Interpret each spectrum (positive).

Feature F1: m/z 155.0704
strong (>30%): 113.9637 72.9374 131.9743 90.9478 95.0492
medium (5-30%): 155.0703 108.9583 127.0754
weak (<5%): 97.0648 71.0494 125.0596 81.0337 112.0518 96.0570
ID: Ion formula C8H11O3+; adduct and structure open. Much of the strong signal is not assigned to this ion. RT 2.3 min.

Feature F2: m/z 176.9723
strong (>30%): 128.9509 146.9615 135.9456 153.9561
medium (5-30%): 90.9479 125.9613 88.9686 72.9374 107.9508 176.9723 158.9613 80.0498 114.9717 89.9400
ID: Likely inorganic or metal-containing ion. Confidence 0.80. RT 1.1 min.

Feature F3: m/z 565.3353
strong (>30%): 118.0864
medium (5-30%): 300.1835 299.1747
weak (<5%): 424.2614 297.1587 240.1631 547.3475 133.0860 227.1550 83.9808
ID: By mass alone: 118.0864 C5H12NO2+. No confident formula. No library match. RT 2.3 min.

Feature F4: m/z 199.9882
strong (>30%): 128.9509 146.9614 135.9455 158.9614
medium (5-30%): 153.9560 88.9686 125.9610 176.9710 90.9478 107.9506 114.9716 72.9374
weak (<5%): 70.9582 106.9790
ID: Likely inorganic or metal-containing ion. Confidence 0.80. RT 1.3 min.

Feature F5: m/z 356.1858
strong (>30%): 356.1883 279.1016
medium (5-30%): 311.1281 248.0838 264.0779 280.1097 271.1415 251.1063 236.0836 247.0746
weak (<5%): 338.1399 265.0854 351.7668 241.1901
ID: Losses from the precursor: C2H7N to 311.1281. Ranked ion formulas (unconfirmed): C21H26NO4+ (43% of fragment height). If C21H26NO4+: fragment formulas: 311.1281 C19H19O4+, 279.1016 C18H15O3+, 251.1063 C17H15O2+. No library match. RT 1.0 min.

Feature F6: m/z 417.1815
strong (>30%): 107.0492 [C7H7O+] 294.1125 [C18H16NO3+]
medium (5-30%): 188.0708 [C11H10NO2+] 146.0601 [C9H8NO+] 400.1547 [C25H22NO4+ (NH3 lost)] 133.0648 [C9H9O+] 252.1021 [C16H14NO2+]
weak (<5%): 311.1386 [C18H19N2O3+] 98.0964 130.0654 158.0600 144.0807 105.0701 236.1078
ID: C25H25N2O4+; most likely C25H24N2O4 as [M+H]+. No structure assigned. Confidence 0.72. RT 2.1 min.

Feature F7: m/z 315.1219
strong (>30%): 133.0648 [C9H9O+]
medium (5-30%): 107.0492 [C7H7O+] 123.0441 [C7H7O2+] 297.1140 255.1130 105.0698 [C8H9+] 227.1184 255.0650 [C15H11O4+ (C3H8O lost)] 165.0548 [C9H9O3+] 149.0598 [C9H9O2+] 279.1023 [C18H15O3+ (2 H2O lost)] 145.0653 [C10H9O+] 126.0916 84.0809
ID: [M+H]+ of C18H18O5; a weak lead is 6-Hydroxyenterolactone, O=C1OCC(Cc2cccc(O)c2)C1Cc1cc(O)ccc1O or something close to it. Class: Furanoid lignans. Confidence 0.52. RT 2.2 min.
Candidates for C18H18O5 [M+H]+, with the chance of each: 5-Hydroxyenterolactone, O=C1OCC(Cc2cccc(O)c2)C1Cc1cc(O)cc(O)c1: 26%; 4'-Hydroxyenterolactone, O=C1OCC(Cc2ccc(O)c(O)c2)C1Cc1cccc(O)c1: 10%; 4-Hydroxyenterolactone, O=C1OCC(Cc2cccc(O)c2)C1Cc1ccc(O)c(O)c1: 8%; 6'-Hydroxyenterolactone, O=C1OCC(Cc2cc(O)ccc2O)C1Cc1cccc(O)c1: 4%; 6-Hydroxyenterolactone, O=C1OCC(Cc2cccc(O)c2)C1Cc1cc(O)ccc1O: 4%; something else: 48%

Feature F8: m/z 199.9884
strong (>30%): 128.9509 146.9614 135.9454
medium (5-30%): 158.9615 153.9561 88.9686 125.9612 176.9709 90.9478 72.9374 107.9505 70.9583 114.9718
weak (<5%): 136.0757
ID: Likely inorganic or metal-containing ion. Confidence 0.80. RT 1.1 min.

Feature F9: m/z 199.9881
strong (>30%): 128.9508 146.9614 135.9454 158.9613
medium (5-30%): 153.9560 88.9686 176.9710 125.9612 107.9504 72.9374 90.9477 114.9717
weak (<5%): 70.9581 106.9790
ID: Likely inorganic or metal-containing ion. Confidence 0.80. RT 1.6 min.

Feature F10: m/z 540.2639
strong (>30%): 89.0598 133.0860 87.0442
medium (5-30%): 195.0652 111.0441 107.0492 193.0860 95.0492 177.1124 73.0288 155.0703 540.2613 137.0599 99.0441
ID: Ranked ion formulas (unconfirmed): C27H42NO8S+ (100% of fragment height). If C27H42NO8S+: main product ions: 195.0652 C10H11O4+, 193.0860 C11H13O3+, 155.0703 C8H11O3+, 137.0599 C8H9O2+, 111.0441 C6H7O2+, 107.0492 C7H7O+, 99.0441 C5H7O2+, 95.0492 C6H7O+, 87.0442 C4H7O2+, 73.0288 C3H5O2+. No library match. RT 1.6 min.

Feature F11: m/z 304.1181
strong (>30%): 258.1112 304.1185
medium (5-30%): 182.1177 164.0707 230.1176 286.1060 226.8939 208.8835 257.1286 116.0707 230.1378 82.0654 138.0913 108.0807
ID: Losses from the precursor: C2H2O3 to 230.1176. By mass alone: 138.0913 C8H12NO+, 116.0707 C5H10NO2+, 108.0807 C7H10N+, 82.0654 C5H8N+. No confident formula. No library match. RT 1.7 min.

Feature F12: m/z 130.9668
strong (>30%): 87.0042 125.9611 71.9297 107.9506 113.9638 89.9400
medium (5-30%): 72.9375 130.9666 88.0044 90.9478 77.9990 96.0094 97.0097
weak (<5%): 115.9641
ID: Reads as iron adduct ion (FeC2H5NO2+). Confidence 0.97. RT 1.0 min.

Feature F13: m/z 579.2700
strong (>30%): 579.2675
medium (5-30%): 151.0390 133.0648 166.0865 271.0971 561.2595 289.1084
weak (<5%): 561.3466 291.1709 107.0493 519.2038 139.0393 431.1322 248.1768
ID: Losses from the precursor: H2O to 561.2595. By mass alone: 139.0393 C7H7O3+, 107.0493 C7H7O+. Ranked ion formulas (unconfirmed): C32H39N2O8+ (84% of fragment height). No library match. RT 2.4 min.

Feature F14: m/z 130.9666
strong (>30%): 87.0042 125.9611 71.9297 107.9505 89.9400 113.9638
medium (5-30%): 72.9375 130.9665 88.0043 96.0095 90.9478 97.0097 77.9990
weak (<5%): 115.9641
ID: Reads as iron adduct ion (FeC2H5NO2+). Confidence 0.97. RT 1.2 min.

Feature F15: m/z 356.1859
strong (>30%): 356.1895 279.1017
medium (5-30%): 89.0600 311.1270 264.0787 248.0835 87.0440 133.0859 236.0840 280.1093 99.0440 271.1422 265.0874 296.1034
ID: Losses from the precursor: C2H7N to 311.1270. By mass alone: 133.0859 C6H13O3+, 99.0440 C5H7O2+, 89.0600 C4H9O2+, 87.0440 C4H7O2+. Often a marker: 133.0859 (polyethylene glycol unit), 89.0600 (polyethylene glycol unit); isomers are possible. No confident formula. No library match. RT 1.1 min.

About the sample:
The study covers: Homo sapiens, Solanum lycopersicum
Mass spectrometer: Q Exactive
Run details: extract: 70/30 methanol/water, SPE; group: mixture percent fecal 1_fecal 2_tomato_serum: 0_50_0_50; material: mixture of extracts; method: C18-RTshift chromatography, positive mode, Q Exactive
Project: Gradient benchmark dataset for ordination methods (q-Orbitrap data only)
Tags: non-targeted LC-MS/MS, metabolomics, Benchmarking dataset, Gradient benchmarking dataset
